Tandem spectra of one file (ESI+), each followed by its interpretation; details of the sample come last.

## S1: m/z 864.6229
{"mzs": [89.0601,71.0861,85.1016,133.0857,177.1118,199.2051,87.0445,864.6240,591.3574,257.2466,141.1634,99.1170,117.0910,131.0702,175.0963,221.1379,130.0860,283.1738,107.0704,73.0653,219.1221,327.2007,83.0859,240.2325,101.0963,309.1909,69.0705,239.1478,265.1629,113.0598,161.1172,353.2174,631.3904,73.0289,184.0733,547.3326], "intensities": [100,92,89,82,36,23,23,15,13,12,11,9,9,8,7,6,6,5,5,4,3,3,3,2,2,2,2,2,2,2,2,2,2,2,2,2], "label": ["C4H9O2+","C5H11+","C6H13+","C6H13O3+","C8H17O4+","C13H27O+","C4H7O2+","C42H90NO16+ precursor","C26H55O14+","","C10H21+","C7H15+","C6H13O2+","C6H11O3+","C8H15O4+","C10H21O5+","","","C4H11O3+","","","","","","","","","","","","","","","","",""]}
Call: C42H90NO16+; most likely C42H86O16 as [M+NH4]+. No structure assigned. Likely class: Organooxygen compounds. (p = 0.90). CE 27.5.
Chance of each structure for C42H86O16 [M+NH4]+: CCCCCCCCCCCCOCCOCCOCCOCCOCCOCCOCCOCCOCCOCCOCCOCCOCCOCCOCCO 0.30; something else 0.70

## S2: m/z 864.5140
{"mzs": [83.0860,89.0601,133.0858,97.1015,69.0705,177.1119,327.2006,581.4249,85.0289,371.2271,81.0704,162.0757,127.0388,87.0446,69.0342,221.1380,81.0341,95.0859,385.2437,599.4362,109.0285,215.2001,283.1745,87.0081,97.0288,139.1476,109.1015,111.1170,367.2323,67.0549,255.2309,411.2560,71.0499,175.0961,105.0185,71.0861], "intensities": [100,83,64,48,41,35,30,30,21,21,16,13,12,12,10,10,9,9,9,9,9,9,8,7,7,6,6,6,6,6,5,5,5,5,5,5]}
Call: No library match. Formula: undetermined. By mass alone: 133.0858 C6H13O3+, 127.0388 C6H7O3+, 111.1170 C8H15+, 109.1015 C8H13+, 109.0285 C6H5O2+, 97.1015 C7H13+, 97.0288 C5H5O2+, 95.0859 C7H11+, 89.0601 C4H9O2+, 87.0446 C4H7O2+, 87.0081 C3H3O3+, 85.0289 C4H5O2+, 83.0860 C6H11+, 81.0704 C6H9+, 81.0341 C5H5O+, 69.0705 C5H9+, 69.0342 C4H5O+, 67.0549 C5H7+. Commonly read as 133.0858 (polyethylene glycol unit), 89.0601 (polyethylene glycol unit), though other structures fit. CE 27.5.

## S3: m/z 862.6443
{"mzs": [71.0862,85.1017,257.2471,199.2052,89.0602,133.0858,117.0912,862.6488,177.1118,141.1636,99.1171,415.2513,101.0963,87.0443,315.2884,221.1384,240.2314,130.0865,83.0859,69.0703,271.2635,283.1743,97.1018,115.0755,229.1938,81.0704,213.2219,698.0272,187.0559,70.9240,109.8985], "intensities": [100,90,36,35,31,26,19,12,11,10,9,7,7,6,4,3,3,3,3,2,2,2,2,2,2,2,2,2,2,1,1], "label": ["C5H11+","C6H13+","C16H33O2+","C13H27O+","C4H9O2+","C6H13O3+","C6H13O2+","C43H92NO15+ precursor","C8H17O4+","C10H21+","C7H15+","","C6H13O+","C4H7O2+","","","","","","","","","","","","","","","","",""]}
Call: C43H92NO15+; most likely C43H88O15 as [M+NH4]+. No structure assigned. (p = 0.74). CE 27.5.
Chance of each structure for C43H88O15 [M+NH4]+: CCCCCCCCCCCCOCC(C)OCC(C)OCC(C)OCCOCCOCCOCCOCCOCCOCCOCCOCCOCCOCCO (in silico) 0.15; something else 0.85

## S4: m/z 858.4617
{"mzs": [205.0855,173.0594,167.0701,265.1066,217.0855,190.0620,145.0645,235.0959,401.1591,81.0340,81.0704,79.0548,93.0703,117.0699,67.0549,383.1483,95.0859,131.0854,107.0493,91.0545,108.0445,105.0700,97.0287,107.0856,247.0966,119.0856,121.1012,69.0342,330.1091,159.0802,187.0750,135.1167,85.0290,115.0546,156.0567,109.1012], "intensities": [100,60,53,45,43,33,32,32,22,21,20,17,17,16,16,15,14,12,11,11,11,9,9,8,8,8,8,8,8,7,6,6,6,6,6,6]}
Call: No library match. Formula: undetermined. By mass alone: 135.1167 C10H15+, 131.0854 C10H11+, 121.1012 C9H13+, 119.0856 C9H11+, 117.0699 C9H9+, 115.0546 C9H7+, 109.1012 C8H13+, 108.0445 C6H6NO+, 107.0856 C8H11+, 107.0493 C7H7O+, 105.0700 C8H9+, 97.0287 C5H5O2+, 95.0859 C7H11+, 93.0703 C7H9+, 91.0545 C7H7+, 85.0290 C4H5O2+, 81.0704 C6H9+, 81.0340 C5H5O+, 79.0548 C6H7+, 69.0342 C4H5O+, 67.0549 C5H7+. CE 27.5.

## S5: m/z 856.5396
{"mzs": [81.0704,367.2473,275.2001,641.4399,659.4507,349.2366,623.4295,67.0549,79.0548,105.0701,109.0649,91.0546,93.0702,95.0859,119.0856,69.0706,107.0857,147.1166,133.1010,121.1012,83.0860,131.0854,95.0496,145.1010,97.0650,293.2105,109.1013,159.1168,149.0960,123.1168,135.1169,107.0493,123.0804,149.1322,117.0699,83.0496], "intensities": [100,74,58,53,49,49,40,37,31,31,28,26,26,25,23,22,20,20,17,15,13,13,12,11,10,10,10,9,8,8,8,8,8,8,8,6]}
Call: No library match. Formula: undetermined. By mass alone: 159.1168 C12H15+, 149.1322 C11H17+, 149.0960 C10H13O+, 147.1166 C11H15+, 145.1010 C11H13+, 135.1169 C10H15+, 133.1010 C10H13+, 131.0854 C10H11+, 123.1168 C9H15+, 123.0804 C8H11O+, 121.1012 C9H13+, 119.0856 C9H11+, 117.0699 C9H9+, 109.1013 C8H13+, 109.0649 C7H9O+, 107.0857 C8H11+, 107.0493 C7H7O+, 105.0701 C8H9+, 97.0650 C6H9O+, 95.0859 C7H11+, 95.0496 C6H7O+, 93.0702 C7H9+, 91.0546 C7H7+, 83.0860 C6H11+, 83.0496 C5H7O+, 81.0704 C6H9+, 79.0548 C6H7+, 69.0706 C5H9+, 67.0549 C5H7+. Commonly read as 91.0546 (benzyl or tropylium), though other structures fit. CE 27.5.

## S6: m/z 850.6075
{"mzs": [89.0601,133.0858,71.0862,85.1016,177.1118,87.0445,59.0499,850.6088,131.0702,221.1380,635.3830,103.0756,175.0964,117.0911,243.2317,130.0861,67.0549,73.0654,107.0705,199.2055,109.1013,99.1170,141.1632,229.1435,283.1744,81.0704,219.1227,239.1482,73.0290,83.0859,161.1169,327.2020,69.0705,230.1458,833.5695,336.2593], "intensities": [100,77,44,39,36,23,12,9,8,7,7,7,6,6,6,6,5,5,5,4,4,4,4,4,3,2,2,2,2,2,2,2,2,2,2,2], "label": ["C4H9O2+","C6H13O3+","C5H11+","C6H13+","C8H17O4+","C4H7O2+","C3H7O+","C41H88NO16+ precursor","C6H11O3+","C10H21O5+","C28H59O15+","C5H11O2+","C8H15O4+","C6H13O2+","C15H31O2+","","C5H7+","C4H9O+","C4H11O3+","C13H27O+","","","","","","","","","","","","","","","",""]}
Call: [M+NH4]+ of C41H84O16; a weak lead is CCCCCCCCCCCOCCOCCOCCOCCOCCOCCOCCOCCOCCOCCOCCOCCOCCOCCOCCO or something close to it. Likely class: Organooxygen compounds. (p = 0.52). CE 27.5.
Chance of each structure for C41H84O16 [M+NH4]+: CCCCCCCCCCCOCCOCCOCCOCCOCCOCCOCCOCCOCCOCCOCCOCCOCCOCCOCCO 0.40; something else 0.60

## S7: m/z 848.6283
{"mzs": [71.0862,85.1017,59.0499,89.0602,257.2472,133.0858,199.2053,117.0911,177.1119,141.1635,459.2804,848.6331,87.0446,99.1171,130.0860,83.0859,101.0966,131.0703,221.1383,69.0705,315.2890,103.0754,175.0958,607.2858,327.2002,97.1016,240.2314,101.0602,517.3198,161.1174,283.1746,73.0291,81.0704,95.0859,107.0707,158.1179], "intensities": [100,94,46,46,36,35,30,19,16,11,11,11,11,10,5,4,4,4,4,3,3,3,2,2,2,2,2,2,2,2,2,1,1,1,1,1], "label": ["C5H11+","C6H13+","C3H7O+","C4H9O2+","C16H33O2+","C6H13O3+","C13H27O+","C6H13O2+","C8H17O4+","C10H21+","C20H43O11+","C42H90NO15+ precursor","C4H7O2+","C7H15+","","C6H11+","C6H13O+","","","","","","","","","","","","","","","","","","",""]}
Call: Best ion formula, uncertain: C42H90NO15+. (p = 0.69). CE 27.5.
Chance of each structure for C42H86O15 [M+NH4]+: CCCCCCCCCCOCC(C)OCC(C)OCC(C)OCC(C)OCCOCCOCCOCCOCCOCCOCCOCCOCCOCCO (in silico) 0.21; something else 0.79

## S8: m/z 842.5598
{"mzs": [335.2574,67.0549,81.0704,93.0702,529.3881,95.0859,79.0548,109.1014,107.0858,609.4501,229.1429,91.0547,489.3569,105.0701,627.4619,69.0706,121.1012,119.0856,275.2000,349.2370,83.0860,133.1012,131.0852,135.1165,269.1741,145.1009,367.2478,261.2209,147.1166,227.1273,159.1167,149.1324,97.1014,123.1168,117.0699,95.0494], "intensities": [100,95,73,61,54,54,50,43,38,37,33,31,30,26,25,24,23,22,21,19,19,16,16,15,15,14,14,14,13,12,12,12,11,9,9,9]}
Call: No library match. Formula: undetermined. By mass alone: 159.1167 C12H15+, 149.1324 C11H17+, 147.1166 C11H15+, 145.1009 C11H13+, 135.1165 C10H15+, 133.1012 C10H13+, 131.0852 C10H11+, 123.1168 C9H15+, 121.1012 C9H13+, 119.0856 C9H11+, 117.0699 C9H9+, 109.1014 C8H13+, 107.0858 C8H11+, 105.0701 C8H9+, 97.1014 C7H13+, 95.0859 C7H11+, 95.0494 C6H7O+, 93.0702 C7H9+, 91.0547 C7H7+, 83.0860 C6H11+, 81.0704 C6H9+, 79.0548 C6H7+, 69.0706 C5H9+, 67.0549 C5H7+. Commonly read as 91.0547 (benzyl or tropylium), though other structures fit. CE 27.5.

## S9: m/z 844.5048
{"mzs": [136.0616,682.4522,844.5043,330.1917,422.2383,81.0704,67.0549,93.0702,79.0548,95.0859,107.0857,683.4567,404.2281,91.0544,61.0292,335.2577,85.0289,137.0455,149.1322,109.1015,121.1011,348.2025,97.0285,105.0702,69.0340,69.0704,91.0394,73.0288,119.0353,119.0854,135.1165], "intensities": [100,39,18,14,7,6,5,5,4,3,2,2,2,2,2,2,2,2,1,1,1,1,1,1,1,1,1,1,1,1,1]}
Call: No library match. Formula: undetermined. Neutral losses: C6H10O5 to 682.4522. By mass alone: 136.0616 C5H6N5+, 81.0704 C6H9+, 67.0549 C5H7+. Commonly read as 136.0616 (protonated adenine), though other structures fit. CE 27.5.

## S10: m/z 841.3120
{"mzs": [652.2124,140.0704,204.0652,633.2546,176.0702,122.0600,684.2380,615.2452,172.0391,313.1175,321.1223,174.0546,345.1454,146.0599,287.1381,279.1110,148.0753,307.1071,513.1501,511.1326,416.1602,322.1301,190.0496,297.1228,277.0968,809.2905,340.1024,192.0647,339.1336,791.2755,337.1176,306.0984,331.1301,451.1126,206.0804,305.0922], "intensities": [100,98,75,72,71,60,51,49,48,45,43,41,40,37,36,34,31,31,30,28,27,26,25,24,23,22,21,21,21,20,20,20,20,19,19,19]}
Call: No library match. Formula: undetermined. By mass alone: 140.0704 C7H10NO2+, 122.0600 C7H8NO+. CE 27.5.

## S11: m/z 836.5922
{"mzs": [89.0602,133.0858,71.0862,85.1017,177.1120,87.0446,59.0499,131.0700,836.5911,73.0654,185.1895,221.1379,229.2164,117.0910,175.0963,635.3810,130.0861,103.0758,107.0704,217.1433,283.1758,127.1480,81.0704,67.0548,161.1171,69.0705,327.2018,477.3592,83.0861,107.0860,335.2569,73.0290,239.1500,79.0547,95.0859,136.0619], "intensities": [100,74,62,34,31,24,14,8,8,6,6,6,6,6,6,6,5,5,5,4,4,3,3,3,3,2,2,2,2,2,2,2,2,2,2,2], "label": ["C4H9O2+","C6H13O3+","C5H11+","C6H13+","C8H17O4+","C4H7O2+","C3H7O+","C6H11O3+","C40H86NO16+ precursor","C4H9O+","C12H25O+","C10H21O5+","C14H29O2+","C6H13O2+","C8H15O4+","","","C5H11O2+","C4H11O3+","C11H21O4+","","","","","","","","","","","","","","","",""]}
Call: [M+NH4]+ of C40H82O16; a weak lead is CCCCCCCCCCOCCOCCOCCOCCOCCOCCOCCOCCOCCOCCOCCOCCOCCOCCOCCO or something close to it. (p = 0.51). CE 27.5.
Chance of each structure for C40H82O16 [M+NH4]+: CCCCCCCCCCOCCOCCOCCOCCOCCOCCOCCOCCOCCOCCOCCOCCOCCOCCOCCO 0.29; something else 0.71

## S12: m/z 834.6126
{"mzs": [89.0601,71.0862,133.0858,85.1016,177.1119,59.0499,213.2209,87.0445,99.1171,547.3316,155.1792,271.2627,834.6111,117.0911,131.0702,221.1380,175.0966,113.1325,130.0862,283.1750,107.0704,97.1015,219.1223,73.0654,265.1623,83.0859,327.1999,587.3566,69.0706,101.0962,309.1895,254.2481,73.0291,605.3655,86.1049,161.1165], "intensities": [100,98,86,78,39,27,26,21,16,15,12,12,11,10,9,8,7,5,4,4,3,3,3,3,3,3,2,2,2,2,2,2,2,2,2,2], "label": ["C4H9O2+","C5H11+","C6H13O3+","C6H13+","C8H17O4+","C3H7O+","C14H29O+","C4H7O2+","C7H15+","C24H51O13+","C11H23+","C17H35O2+","C41H88NO15+ precursor","C6H13O2+","C6H11O3+","C10H21O5+","C8H15O4+","C8H17+","","C12H27O7+","","","","","","","","","","","","","","","",""]}
Call: [M+NH4]+ of C41H84O15; a weak lead is CCCCCCCCCCCCCOCCOCCOCCOCCOCCOCCOCCOCCOCCOCCOCCOCCOCCOCCO or something close to it. Likely class: Organooxygen compounds. (p = 0.52). CE 27.5.
Chance of each structure for C41H84O15 [M+NH4]+: CCCCCCCCCCCCCOCCOCCOCCOCCOCCOCCOCCOCCOCCOCCOCCOCCOCCOCCO 0.15; CCCCCCCCCCOCC(C)OCC(C)OCC(C)OCCOCCOCCOCCOCCOCCOCCOCCOCCOCCOCCO (in silico) 0.10; something else 0.75

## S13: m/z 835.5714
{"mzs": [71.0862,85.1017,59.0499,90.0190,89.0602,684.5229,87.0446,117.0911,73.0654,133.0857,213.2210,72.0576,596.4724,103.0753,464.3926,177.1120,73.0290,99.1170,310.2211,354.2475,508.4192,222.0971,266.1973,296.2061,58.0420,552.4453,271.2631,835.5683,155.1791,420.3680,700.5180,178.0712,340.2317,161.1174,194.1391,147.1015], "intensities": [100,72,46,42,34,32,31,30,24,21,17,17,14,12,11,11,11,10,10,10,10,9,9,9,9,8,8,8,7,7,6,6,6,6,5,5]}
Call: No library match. Formula: undetermined. By mass alone: 161.1174 C8H17O3+, 155.1791 C11H23+, 147.1015 C7H15O3+, 133.0857 C6H13O3+, 117.0911 C6H13O2+, 103.0753 C5H11O2+, 99.1170 C7H15+, 89.0602 C4H9O2+, 87.0446 C4H7O2+, 85.1017 C6H13+, 73.0654 C4H9O+, 73.0290 C3H5O2+, 71.0862 C5H11+. Commonly read as 133.0857 (polyethylene glycol unit), 89.0602 (polyethylene glycol unit), though other structures fit. CE 27.5.

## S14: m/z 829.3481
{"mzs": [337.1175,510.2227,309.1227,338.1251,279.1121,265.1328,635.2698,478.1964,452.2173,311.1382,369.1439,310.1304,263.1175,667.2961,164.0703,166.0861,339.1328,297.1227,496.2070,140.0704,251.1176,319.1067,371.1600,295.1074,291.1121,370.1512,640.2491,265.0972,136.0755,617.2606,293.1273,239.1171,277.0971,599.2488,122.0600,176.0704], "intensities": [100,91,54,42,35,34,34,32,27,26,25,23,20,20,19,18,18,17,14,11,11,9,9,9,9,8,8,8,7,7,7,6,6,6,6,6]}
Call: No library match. Formula: undetermined. Neutral losses: C6H10O5 to 667.2961. By mass alone: 140.0704 C7H10NO2+, 136.0755 C8H10NO+, 122.0600 C7H8NO+. CE 27.5.

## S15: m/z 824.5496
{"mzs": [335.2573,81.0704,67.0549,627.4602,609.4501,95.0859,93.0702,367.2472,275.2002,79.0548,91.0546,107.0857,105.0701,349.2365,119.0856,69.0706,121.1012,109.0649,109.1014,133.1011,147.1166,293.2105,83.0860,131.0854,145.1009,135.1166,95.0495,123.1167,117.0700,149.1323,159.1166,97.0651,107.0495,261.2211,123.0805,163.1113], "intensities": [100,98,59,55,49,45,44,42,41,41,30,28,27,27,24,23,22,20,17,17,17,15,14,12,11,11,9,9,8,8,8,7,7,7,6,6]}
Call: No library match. Formula: undetermined. By mass alone: 159.1166 C12H15+, 149.1323 C11H17+, 147.1166 C11H15+, 145.1009 C11H13+, 135.1166 C10H15+, 133.1011 C10H13+, 131.0854 C10H11+, 123.1167 C9H15+, 123.0805 C8H11O+, 121.1012 C9H13+, 119.0856 C9H11+, 117.0700 C9H9+, 109.1014 C8H13+, 109.0649 C7H9O+, 107.0857 C8H11+, 107.0495 C7H7O+, 105.0701 C8H9+, 97.0651 C6H9O+, 95.0859 C7H11+, 95.0495 C6H7O+, 93.0702 C7H9+, 91.0546 C7H7+, 83.0860 C6H11+, 81.0704 C6H9+, 79.0548 C6H7+, 69.0706 C5H9+, 67.0549 C5H7+. Commonly read as 91.0546 (benzyl or tropylium), though other structures fit. CE 27.5.

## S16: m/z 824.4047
{"mzs": [167.0701,209.0805,177.0544,353.0860,217.0492,145.0282,293.0647,335.0757,81.0704,93.0703,81.0341,67.0549,305.0647,79.0548,95.0859,247.0601,792.4879,275.0543,91.0545,105.0700,219.0648,385.1122,245.0444,229.0488,85.0288,121.1010,107.0856,97.0287,131.0854,69.0341,119.0857,152.0466,317.0645,117.0334,135.1169,109.1014], "intensities": [100,89,48,44,42,15,15,13,12,12,12,11,10,10,9,8,8,7,7,7,6,6,5,5,5,5,5,5,4,4,4,4,3,3,3,3], "label": ["C9H11O3+","C11H13O4+","C10H9O3+","C16H17O9+","C12H9O4+","C9H5O2+","C14H13O7+","C16H15O8+","C6H9+","C7H9+","C5H5O+","C5H7+","","C6H7+","C7H11+","C13H11O5+","","C14H11O6+","C7H7+","C8H9+","C12H11O4+","C17H21O10+","C13H9O5+","C13H9O4+","C4H5O2+","C9H13+","C8H11+","C5H5O2+","C10H11+","C4H5O+","C9H11+","","","","",""]}
Call: Best ion formula, uncertain: C41H62NO16+. (p = 0.54). CE 27.5.

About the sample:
Organism listed for the study: Pithecellobium dulce
Instrument: Q Exactive
Data set: Reference metabolome of Pithecellobium dulce, several tissues, redundant spectra removed
